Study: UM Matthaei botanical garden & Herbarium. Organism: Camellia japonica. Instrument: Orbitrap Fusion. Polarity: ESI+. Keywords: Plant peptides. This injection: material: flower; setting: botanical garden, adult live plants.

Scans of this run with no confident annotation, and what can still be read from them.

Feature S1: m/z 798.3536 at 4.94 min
- 149.0592   2.4
- 151.0756   2.0
- 167.0700   100.0 = C9H11O3+
- 181.0860   14.7 = C10H13O3+
- 193.0854   11.7 = C11H13O3+
- 209.0804   14.1 = C11H13O4+
- 211.0961   84.0 = C11H15O4+
- 266.1927   1.5
- 337.6802   3.3
- 337.7144   2.3
- 343.1526   2.0
- 643.5247   1.5
- 768.0065   1.8
Interpretation: Ion C38H56NO17+, likely [M+NH4]+ of C38H52O17; structure open. Likely class: Lignan glycosides.

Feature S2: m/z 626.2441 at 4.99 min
- 127.0387   4.4 = C6H7O3+
- 137.0597   13.2 = C8H9O2+
- 151.0754   12.8 = C9H11O2+
- 161.0590   4.8 = C10H9O2+
- 163.0751   61.6 = C10H11O2+
- 177.0908   100.0 = C11H13O2+
- 221.1171   28.5 = C13H17O3+
- 287.1266   15.1
- 299.1277   4.0
- 311.1281   7.6 = C19H19O4+
- 313.1432   14.5 = C19H21O4+
- 331.1528   31.9
- 343.1536   6.8 = C20H23O5+
- 369.4083   4.3
Interpretation: Ion C29H40NO14+, likely [M+NH4]+ of C29H36O14; structure open.
Candidates for C29H36O14 [M+NH4]+, with the chance of each: COc1cc(C2Oc3c(OC)cc(CCCO)cc3C2COC2OC(COC(=O)CC(=O)O)C(O)C(O)C2O)ccc1O (in silico) (19%) | not listed (81%)

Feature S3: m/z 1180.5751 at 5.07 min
- 85.0289   28.0 = C4H5O2+
- 91.0394   7.0 = C3H7O3+
- 97.0286   25.2 = C5H5O2+
- 127.0388   40.9 = C6H7O3+
- 133.0503   5.4 = C5H9O4+
- 141.0180   11.0 = C6H5O4+
- 145.0494   27.1 = C6H9O4+
- 163.0599   19.7 = C6H11O5+
- 187.0598   38.1 = C8H11O5+
- 205.0705   100.0 = C8H13O6+
- 363.0916   32.3 = C14H19O11+
- 405.3141   20.0 = C29H41O+
- 423.3254   22.5 = C29H43O2+
- 441.3327   5.6
Interpretation: Ion C55H90NO26+, likely [M+NH4]+ of C55H86O26; structure open.

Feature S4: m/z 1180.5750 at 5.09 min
- 85.0286   28.0 = C4H5O2+
- 97.0286   28.6 = C5H5O2+
- 109.0285   6.9 = C6H5O2+
- 127.0389   50.3 = C6H7O3+
- 141.0181   15.1 = C6H5O4+
- 145.0494   33.1 = C6H9O4+
- 163.0603   31.7 = C6H11O5+
- 187.0597   51.7 = C8H11O5+
- 205.0702   100.0 = C8H13O6+
- 321.0789   6.4
- 363.0910   31.8
- 405.3153   30.1 = C29H41O+
- 423.3246   27.6 = C29H43O2+
- 441.3348   11.1
Interpretation: Ion C55H90NO26+, likely [M+NH4]+ of C55H86O26; structure open.

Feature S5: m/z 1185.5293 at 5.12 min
- 311.0750   1.0
- 341.0866   1.5
- 365.1047   100.0 = C12H22NaO11+
- 385.0746   2.9
- 617.7863   1.0
- 727.1891   80.7 = C26H40NaO22+
- 1081.8077   1.2
- 1185.5276   66.0 = C55H86NaO26+ precursor
Interpretation: Ion C55H86NaO26+, likely [M+Na]+ of C55H86O26; structure open. This ion alone may not settle the call.

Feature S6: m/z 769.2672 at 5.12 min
- 70.9621   3.2
- 151.1942   4.0
- 201.0374   8.9 = C6H10NaO6+
- 202.0610   5.6 = C10H11NaO3+•
- 203.0524   19.4 = C6H12NaO6+
- 283.8546   4.0
- 348.6810   4.0
- 360.4414   6.0
- 410.1338   13.9 = C21H23NaO7+•
- 769.2657   100.0 = C37H46NaO16+ precursor
Interpretation: Ion C37H46NaO16+, likely [M+Na]+ of C37H46O16; structure open. Likely class: Lignan glycosides. This scan alone may not settle the call.

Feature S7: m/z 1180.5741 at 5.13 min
- 85.0288   14.4 = C4H5O2+
- 91.0392   7.6 = C3H7O3+
- 97.0288   29.2 = C5H5O2+
- 127.0390   36.1 = C6H7O3+
- 141.0181   18.3 = C6H5O4+
- 145.0494   21.1 = C6H9O4+
- 159.0284   7.5 = C6H7O5+
- 163.0599   39.9 = C6H11O5+
- 187.0598   100.0 = C8H11O5+
- 205.0704   68.7 = C8H13O6+
- 363.0925   8.7 = C14H19O11+
- 405.3139   28.2 = C29H41O+
- 423.3253   32.4 = C29H43O2+
- 441.3358   9.6 = C29H45O3+
Interpretation: Ion C55H90NO26+, likely [M+NH4]+ of C55H86O26; structure open.

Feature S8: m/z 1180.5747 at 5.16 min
- 85.0288   13.6 = C4H5O2+
- 91.0394   9.2 = C3H7O3+
- 97.0287   27.5 = C5H5O2+
- 127.0390   33.6 = C6H7O3+
- 141.0181   21.1 = C6H5O4+
- 145.0493   24.9 = C6H9O4+
- 159.0286   7.7 = C6H7O5+
- 163.0597   39.7 = C6H11O5+
- 187.0598   100.0 = C8H11O5+
- 205.0703   68.2 = C8H13O6+
- 339.0909   6.4
- 363.0909   9.3
- 423.3245   50.1 = C29H43O2+
- 441.3352   35.8 = C29H45O3+
Interpretation: Ion C55H90NO26+, likely [M+NH4]+ of C55H86O26; structure open.

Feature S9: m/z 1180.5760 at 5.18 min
- 85.0289   10.5 = C4H5O2+
- 91.0393   5.0 = C3H7O3+
- 97.0288   8.4 = C5H5O2+
- 127.0390   18.8 = C6H7O3+
- 133.0494   10.4 = C5H9O4+
- 141.0180   8.5 = C6H5O4+
- 145.0495   20.8 = C6H9O4+
- 163.0598   24.9 = C6H11O5+
- 187.0598   36.9 = C8H11O5+
- 205.0704   100.0 = C8H13O6+
- 363.0924   5.2 = C14H19O11+
- 405.3139   18.0 = C29H41O+
- 423.3247   18.2 = C29H43O2+
- 441.3369   8.5 = C29H45O3+
Interpretation: Ion C55H90NO26+, likely [M+NH4]+ of C55H86O26; structure open.

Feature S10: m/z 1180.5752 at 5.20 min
- 85.0289   6.3 = C4H5O2+
- 127.0389   13.9 = C6H7O3+
- 133.0491   4.7 = C5H9O4+
- 141.0179   6.4 = C6H5O4+
- 145.0495   8.0 = C6H9O4+
- 159.0289   3.3
- 163.0597   9.5 = C6H11O5+
- 187.0597   29.5 = C8H11O5+
- 205.0704   100.0 = C8H13O6+
- 363.0922   3.1
- 405.3161   19.8 = C29H41O+
- 423.3248   15.3 = C29H43O2+
- 441.3367   5.6 = C29H45O3+
- 747.0866   3.0
Interpretation: Ion C55H90NO26+, likely [M+NH4]+ of C55H86O26; structure open.

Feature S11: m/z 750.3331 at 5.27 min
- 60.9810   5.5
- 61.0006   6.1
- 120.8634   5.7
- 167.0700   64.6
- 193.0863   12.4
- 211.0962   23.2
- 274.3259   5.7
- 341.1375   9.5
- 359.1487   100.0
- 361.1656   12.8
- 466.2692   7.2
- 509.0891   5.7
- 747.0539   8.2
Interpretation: Candidate ion formulas, none certain: C37H52NO15+ (65% of fragment height). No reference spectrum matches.

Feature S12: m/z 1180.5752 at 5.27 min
- 85.0289   17.4 = C4H5O2+
- 97.0289   24.7 = C5H5O2+
- 127.0392   25.6 = C6H7O3+
- 141.0180   17.4 = C6H5O4+
- 145.0492   25.2 = C6H9O4+
- 159.0285   7.0 = C6H7O5+
- 163.0600   34.1 = C6H11O5+
- 187.0599   100.0 = C8H11O5+
- 191.1793   9.6 = C14H23+
- 205.0706   61.1 = C8H13O6+
- 321.0818   7.7 = C12H17O10+
- 405.3156   8.2 = C29H41O+
- 423.3251   42.3 = C29H43O2+
- 441.3355   30.5 = C29H45O3+
Interpretation: Ion C55H90NO26+, likely [M+NH4]+ of C55H86O26; structure open.

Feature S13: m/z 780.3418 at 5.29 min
- 167.0700   100.0 = C9H11O3+
- 177.0903   9.7 = C11H13O2+
- 181.0860   3.0
- 193.0858   16.0 = C11H13O3+
- 210.1787   1.3
- 211.0961   15.0 = C11H15O4+
- 221.1176   3.5
- 361.1645   8.8 = C20H25O6+
- 456.2406   1.3
- 624.2579   1.4
Interpretation: Ion C38H54NO16+, likely [M+NH4]+ of C38H50O16; structure open.

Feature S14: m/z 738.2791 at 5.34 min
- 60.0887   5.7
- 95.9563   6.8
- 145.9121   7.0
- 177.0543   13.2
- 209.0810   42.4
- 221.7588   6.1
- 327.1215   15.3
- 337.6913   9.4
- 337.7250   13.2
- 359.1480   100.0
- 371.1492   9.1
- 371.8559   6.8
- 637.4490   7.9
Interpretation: Candidate ion formulas, none certain: C24H53NO22P+ (55% of fragment height); C29H49NNaO19+ (55% of fragment height). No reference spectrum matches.

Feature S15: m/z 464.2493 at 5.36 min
- 79.9774   8.0
- 85.0290   8.4 = C4H5O2+
- 93.0703   83.0 = C7H9+
- 93.0756   12.1
- 97.0287   20.9 = C5H5O2+
- 107.0859   100.0 = C8H11+
- 115.0390   43.6 = C5H7O3+
- 133.0492   26.3 = C5H9O4+
- 135.1168   96.0 = C10H15+
- 145.0489   10.7 = C6H9O4+
- 150.0757   13.7 = C5H12NO4+
Interpretation: [M+NH4]+ of C21H34O10; a weak lead is CC1(C)C2CC=C(COC3OC(COC4OCC(O)C(O)C4O)C(O)C(O)C3O)C1C2 or something close to it. Likely class: Prenol lipids.

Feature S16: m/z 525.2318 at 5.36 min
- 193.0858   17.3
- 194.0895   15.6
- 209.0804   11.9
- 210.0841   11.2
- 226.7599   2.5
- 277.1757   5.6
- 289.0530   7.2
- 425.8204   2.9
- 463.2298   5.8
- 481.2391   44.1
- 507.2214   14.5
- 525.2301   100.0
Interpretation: Tentative composition C24H38NaO11+. This scan alone may not settle the call.

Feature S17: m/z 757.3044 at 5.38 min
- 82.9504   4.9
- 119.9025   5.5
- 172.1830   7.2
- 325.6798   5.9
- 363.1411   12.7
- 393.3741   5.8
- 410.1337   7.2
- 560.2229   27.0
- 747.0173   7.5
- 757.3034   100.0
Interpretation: Candidate ion formulas, none certain: C37H50NaO15+ (53% of fragment height). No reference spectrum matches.

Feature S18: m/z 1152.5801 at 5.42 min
- 85.0290   20.1 = C4H5O2+
- 91.0394   24.1 = C3H7O3+
- 97.0286   20.3 = C5H5O2+
- 127.0391   23.9 = C6H7O3+
- 141.0179   29.1 = C6H5O4+
- 145.0494   39.6 = C6H9O4+
- 159.0288   14.2 = C6H7O5+
- 163.0598   100.0 = C6H11O5+
- 339.0913   19.0 = C12H19O11+
- 391.3370   14.2 = C29H43+
- 407.3295   10.8 = C29H43O+
- 419.3297   43.0 = C30H43O+
- 437.3410   77.9 = C30H45O2+
- 455.3513   30.7 = C30H47O3+
Interpretation: [M+NH4]+ of C54H86O25; a weak lead is CC1(C)CC2C3=CCC4C5(C)CCC(OC6OC(C(=O)O)C(O)C(OC7OC(CO)C(O)C(O)C7O)C6OC6OC(CO)C(O)C(O)C6O)C(C)(C)C5CCC4(C)C3(C)CCC2(C(=O)OC2OC(CO)C(O)C(O)C2O)CC1O or something close to it.

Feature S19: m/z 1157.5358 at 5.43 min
- 96.9422   2.5
- 212.0672   3.3
- 343.0631   3.7
- 365.1048   91.5 = C12H22NaO11+
- 685.1785   100.0 = C24H38NaO21+
- 1114.8583   3.4
- 1157.5337   88.5 = C54H86NaO25+ precursor
Interpretation: Tentative composition C54H86NaO25+.
Candidates for C54H86O25 [M+Na]+, with the chance of each: CC1OC(OC2C(CO)OC(OCC3OC(OC(=O)C45CCC(C)(C)CC4C4=CCC6C7(C)CC(O)C(O)C(C)(C(=O)O)C7CCC6(C)C4(C)CC5)C(OC4OC(CO)C(O)C(O)C4O)C(O)C3O)C(O)C2O)C(O)C(O)C1O (4%) | Glanduloside A, CC1(C)CCC2(C(=O)OC3OC(COC4OC(CO)C(O)C(O)C4O)C(O)C(OC4OC(CO)C(O)C(O)C4O)C3O)CCC3(C)C(=CCC4C5(C)CCC(O)C(C)(C(=O)OC6OC(CO)C(O)C(O)C6O)C5CCC43C)C2C1 (3%) | CC1(C)CCC2(C(=O)OC3OC(COC4OC(CO)C(O)C(O)C4O)C(O)C(O)C3O)CCC3(C)C(=CCC4C5(C)CCC(OC6OC(C(=O)O)C(O)C(O)C6OC6OC(CO)C(O)C(O)C6O)C(C)(CO)C5CCC43C)C2C1 (3%) | not listed (90%)

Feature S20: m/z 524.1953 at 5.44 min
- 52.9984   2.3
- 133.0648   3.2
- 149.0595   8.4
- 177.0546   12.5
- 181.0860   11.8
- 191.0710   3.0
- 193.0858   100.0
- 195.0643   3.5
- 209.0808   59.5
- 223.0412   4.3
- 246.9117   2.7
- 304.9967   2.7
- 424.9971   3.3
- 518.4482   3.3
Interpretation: Candidate ion formulas, none certain: C19H35NNaO14+ (80% of fragment height). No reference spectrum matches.

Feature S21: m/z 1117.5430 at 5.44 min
- 161.1326   13.8 = C12H17+
- 163.0603   20.4 = C6H11O5+
- 185.1322   15.6 = C14H17+
- 187.1484   13.3 = C14H19+
- 189.1633   19.0 = C14H21+
- 191.1793   21.3 = C14H23+
- 203.1791   17.0 = C15H23+
- 207.1736   21.8 = C14H23O+
- 211.1477   14.5 = C16H19+
- 229.1588   16.8 = C16H21O+
- 407.3296   18.3 = C29H43O+
- 419.3304   39.4 = C30H43O+
- 437.3413   100.0 = C30H45O2+
- 455.3509   72.9 = C30H47O3+
Interpretation: [M+H]+ of C54H84O24; a weak lead is C=C(C)C(=O)OC1C(OC(C)=O)C2(CO)C(O)CC3(C)C(=CCC4C5(C)CCC(OC6OC(C(=O)O)C(OC7OC(CO)C(O)C(O)C7O)C(O)C6OC6OC(CO)C(O)C(O)C6O)C(C)(CO)C5CCC43C)C2CC1(C)C or something close to it. Likely class: Prenol lipids.

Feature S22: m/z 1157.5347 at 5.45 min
- 125.1329   2.2
- 253.7896   2.6
- 343.0644   4.4 = C12H16NaO10+
- 365.1051   96.8 = C12H22NaO11+
- 365.1496   5.7
- 576.0500   2.8
- 659.1254   3.5
- 685.1785   87.4 = C24H38NaO21+
- 1157.5344   100.0 = C54H86NaO25+ precursor
Interpretation: Tentative composition C54H86NaO25+.
Candidates for C54H86O25 [M+Na]+, with the chance of each: CC1OC(OC2C(CO)OC(OCC3OC(OC(=O)C45CCC(C)(C)CC4C4=CCC6C7(C)CC(O)C(O)C(C)(C(=O)O)C7CCC6(C)C4(C)CC5)C(OC4OC(CO)C(O)C(O)C4O)C(O)C3O)C(O)C2O)C(O)C(O)C1O (4%) | Glanduloside A, CC1(C)CCC2(C(=O)OC3OC(COC4OC(CO)C(O)C(O)C4O)C(O)C(OC4OC(CO)C(O)C(O)C4O)C3O)CCC3(C)C(=CCC4C5(C)CCC(O)C(C)(C(=O)OC6OC(CO)C(O)C(O)C6O)C5CCC43C)C2C1 (3%) | CC1(C)CCC2(C(=O)OC3OC(COC4OC(CO)C(O)C(O)C4O)C(O)C(O)C3O)CCC3(C)C(=CCC4C5(C)CCC(OC6OC(C(=O)O)C(O)C(O)C6OC6OC(CO)C(O)C(O)C6O)C(C)(CO)C5CCC43C)C2C1 (3%) | not listed (90%)

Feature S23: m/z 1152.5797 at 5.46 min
- 85.0290   27.5 = C4H5O2+
- 91.0395   19.8 = C3H7O3+
- 97.0289   17.5 = C5H5O2+
- 127.0389   28.2 = C6H7O3+
- 141.0181   33.3 = C6H5O4+
- 145.0495   41.8 = C6H9O4+
- 159.0286   12.3 = C6H7O5+
- 163.0599   96.8 = C6H11O5+
- 339.0911   13.5
- 391.3360   12.7 = C29H43+
- 407.3305   13.5 = C29H43O+
- 419.3310   44.6 = C30H43O+
- 437.3409   100.0 = C30H45O2+
- 455.3513   39.3 = C30H47O3+
Interpretation: [M+NH4]+ of C54H86O25; a weak lead is CC1(C)CC2C3=CCC4C5(C)CCC(OC6OC(C(=O)O)C(O)C(OC7OC(CO)C(O)C(O)C7O)C6OC6OC(CO)C(O)C(O)C6O)C(C)(C)C5CCC4(C)C3(C)CCC2(C(=O)OC2OC(CO)C(O)C(O)C2O)CC1O or something close to it.

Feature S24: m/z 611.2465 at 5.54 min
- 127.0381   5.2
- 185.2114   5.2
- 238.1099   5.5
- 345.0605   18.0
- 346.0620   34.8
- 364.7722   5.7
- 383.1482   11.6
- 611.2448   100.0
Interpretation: Composition C31H40NaO11+; not identified further. This scan alone may not settle the call.

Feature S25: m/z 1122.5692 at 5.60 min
- 85.0288   29.4 = C4H5O2+
- 91.0393   20.0 = C3H7O3+
- 97.0288   22.3 = C5H5O2+
- 127.0387   38.0 = C6H7O3+
- 141.0183   53.1 = C6H5O4+
- 145.0495   56.1 = C6H9O4+
- 159.0284   12.3 = C6H7O5+
- 163.0599   100.0 = C6H11O5+
- 321.0820   18.2 = C12H17O10+
- 407.3287   25.5
- 419.3317   21.9 = C30H43O+
- 425.3414   31.7 = C29H45O2+
- 437.3398   31.3
- 455.3505   15.9 = C30H47O3+
Interpretation: [M+NH4]+ of C53H84O24; a weak lead is CC1(C)CCC2C(=O)CC3(C)C(=CCC4C5(C)CCC(OC6OC(C(=O)O)C(OC7OC(CO)C(O)C(O)C7OC7OC(CO)C(O)C(O)C7O)C(O)C6OC6OC(CO)C(O)C(O)C6O)C(C)(C)C5CCC43C)C2(O)C1 or something close to it. Likely class: Organooxygen compounds.
Candidates for C53H84O24 [M+NH4]+, with the chance of each: Camellidin II, CC1(C)CCC2C(=O)CC3(C)C(=CCC4C5(C)CCC(OC6OC(C(=O)O)C(O)C(OC7OC(CO)C(O)C(O)C7OC7OC(CO)C(O)C(O)C7O)C6OC6OC(CO)C(O)C(O)C6O)C(C)(C)C5CCC43C)C2(O)C1 (20%) | Camellioside a, CC1(C)CCC2(O)C(=O)CC3(C)C(=CCC4C5(C)CCC(OC6OC(C(=O)O)C(O)C(OC7OC(CO)C(O)C(O)C7OC7OC(CO)C(O)C(O)C7O)C6OC6OC(CO)C(O)C(O)C6O)C(C)(C)C5CCC43C)C2C1 (16%) | CC1(C)CCC2C(=O)CC3(C)C(=CCC4C5(C)CCC(OC6OC(C(=O)O)C(O)C(O)C6OC6OC(CO)C(OC7OC(CO)C(O)C(O)C7OC7OC(CO)C(O)C(O)C7O)C(O)C6O)C(C)(C)C5CCC43C)C2(O)C1 (6%) | CC1(C)CCC2C(=O)CC3(C)C(=CCC4C5(C)CCC(OC6OC(C(=O)O)C(OC7OC(CO)C(O)C(O)C7OC7OC(CO)C(O)C(O)C7O)C(O)C6OC6OC(CO)C(O)C(O)C6O)C(C)(C)C5CCC43C)C2(O)C1 (3%) | CC1(C)CC(OC2OCC(O)C(O)C2O)C2(C)CCC3(C)C(=CC(=O)C4C5(C)CCC(OC6OC(C(=O)O)C(O)C(O)C6OC6OC(CO)C(O)C(OC7OC(CO)C(O)C(O)C7O)C6O)C(C)(CO)C5CCC43C)C2C1 (3%) | not listed (52%)

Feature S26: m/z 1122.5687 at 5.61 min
- 85.0288   20.1 = C4H5O2+
- 91.0393   15.4 = C3H7O3+
- 97.0287   17.6 = C5H5O2+
- 115.0390   11.4 = C5H7O3+
- 127.0393   25.2 = C6H7O3+
- 141.0180   32.5 = C6H5O4+
- 145.0496   49.5 = C6H9O4+
- 159.0286   17.1 = C6H7O5+
- 163.0597   100.0 = C6H11O5+
- 321.0810   13.6 = C12H17O10+
- 339.0916   17.3 = C12H19O11+
- 407.3301   19.9 = C29H43O+
- 425.3390   20.7
- 437.3418   19.4 = C30H45O2+
Interpretation: [M+NH4]+ of C53H84O24; a weak lead is CC1(C)CCC2C(=O)CC3(C)C(=CCC4C5(C)CCC(OC6OC(C(=O)O)C(OC7OC(CO)C(O)C(O)C7OC7OC(CO)C(O)C(O)C7O)C(O)C6OC6OC(CO)C(O)C(O)C6O)C(C)(C)C5CCC43C)C2(O)C1 or something close to it. Likely class: Organooxygen compounds.
Candidates for C53H84O24 [M+NH4]+, with the chance of each: Camellidin II, CC1(C)CCC2C(=O)CC3(C)C(=CCC4C5(C)CCC(OC6OC(C(=O)O)C(O)C(OC7OC(CO)C(O)C(O)C7OC7OC(CO)C(O)C(O)C7O)C6OC6OC(CO)C(O)C(O)C6O)C(C)(C)C5CCC43C)C2(O)C1 (20%) | Camellioside a, CC1(C)CCC2(O)C(=O)CC3(C)C(=CCC4C5(C)CCC(OC6OC(C(=O)O)C(O)C(OC7OC(CO)C(O)C(O)C7OC7OC(CO)C(O)C(O)C7O)C6OC6OC(CO)C(O)C(O)C6O)C(C)(C)C5CCC43C)C2C1 (16%) | CC1(C)CCC2C(=O)CC3(C)C(=CCC4C5(C)CCC(OC6OC(C(=O)O)C(O)C(O)C6OC6OC(CO)C(OC7OC(CO)C(O)C(O)C7OC7OC(CO)C(O)C(O)C7O)C(O)C6O)C(C)(C)C5CCC43C)C2(O)C1 (6%) | CC1(C)CCC2C(=O)CC3(C)C(=CCC4C5(C)CCC(OC6OC(C(=O)O)C(OC7OC(CO)C(O)C(O)C7OC7OC(CO)C(O)C(O)C7O)C(O)C6OC6OC(CO)C(O)C(O)C6O)C(C)(C)C5CCC43C)C2(O)C1 (3%) | CC1(C)CC(OC2OCC(O)C(O)C2O)C2(C)CCC3(C)C(=CC(=O)C4C5(C)CCC(OC6OC(C(=O)O)C(O)C(O)C6OC6OC(CO)C(O)C(OC7OC(CO)C(O)C(O)C7O)C6O)C(C)(CO)C5CCC43C)C2C1 (3%) | not listed (52%)

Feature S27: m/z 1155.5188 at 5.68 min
- 103.9519   2.4
- 163.0607   3.9
- 315.1873   3.2
- 318.7403   2.5
- 336.8236   2.4
- 343.0636   5.2 = C12H16NaO10+
- 365.1050   100.0 = C12H22NaO11+
- 508.1421   2.5
- 685.1775   99.8
- 1047.2899   4.2
- 1155.5172   98.2 = C54H84NaO25+ precursor
Interpretation: Ion C54H84NaO25+, likely [M+Na]+ of C54H84O25; structure open.
Candidates for C54H84O25 [M+Na]+, with the chance of each: CC1(C)CCC2(C(=O)O)C(=O)CC3(C)C(=CCC4C5(C)CCC(OC6OC(C(=O)O)C(O)C(OC7OC(CO)C(O)C(O)C7OC7OC(CO)C(O)C(O)C7O)C6OC6OC(CO)C(O)C(O)C6O)C(C)(C)C5CCC43C)C2C1 (19%) | not listed (81%)

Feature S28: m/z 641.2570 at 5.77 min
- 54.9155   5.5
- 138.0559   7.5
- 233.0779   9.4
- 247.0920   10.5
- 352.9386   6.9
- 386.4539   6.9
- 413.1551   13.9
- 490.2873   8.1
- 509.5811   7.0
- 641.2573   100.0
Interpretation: Composition C32H42NaO12+; not identified further. This scan alone may not settle the call.

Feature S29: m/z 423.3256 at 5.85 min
- 81.9830   4.5
- 99.9360   4.6
- 101.9890   4.8
- 109.9793   4.5
- 120.0963   5.0
- 201.1267   9.2 = C14H17O+
- 203.1430   19.1 = C14H19O+
- 242.1311   5.3 = C16H18O2+•
- 243.1733   5.7
- 269.1898   6.1 = C19H25O+
- 337.7166   5.9
- 337.7543   11.0
- 405.3152   14.6 = C29H41O+ (loss of H2O)
- 423.3243   100.0 = C29H43O2+ precursor
Interpretation: Tentative composition C29H43O2+. May be an in-source fragment.
